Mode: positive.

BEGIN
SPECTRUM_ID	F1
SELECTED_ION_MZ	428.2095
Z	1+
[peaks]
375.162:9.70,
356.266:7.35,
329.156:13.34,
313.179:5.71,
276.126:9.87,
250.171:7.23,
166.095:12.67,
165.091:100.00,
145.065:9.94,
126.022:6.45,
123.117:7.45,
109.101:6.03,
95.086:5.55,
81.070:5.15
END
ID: Best ion formula, uncertain: C21H34NO6S+. Class: Benzopyrans. Eluted at 223 s.
Peak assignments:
375.162 C21H27O4S+ (2 H2O + NH3 lost)
329.156 C20H25O2S+ (CH9NO4 lost)
313.179 C20H25O3+
276.126 C12H22NO4S+
165.091 C10H13O2+
145.065 C10H9O+
126.022 C2H8NO3S+
123.117 C9H15+
109.101 C8H13+
95.086 C7H11+
81.070 C6H9+

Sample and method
Species: Mus musculus
MS platform: Q-Exactive
Preparation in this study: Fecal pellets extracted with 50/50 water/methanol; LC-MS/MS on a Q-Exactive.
Run details: time: collection 3; cage: 10; medium: high-fat diet; treatment: intermittent hypoxia (IHH); extract: 50/50 water/methanol; dose: 4 weeks; genotype: LDLR knockout; latitude and longitude as deposited: 32.84 N, 117.26 W; setting: In chamber; material: feces
Study: Mouse Fecal Metabolites
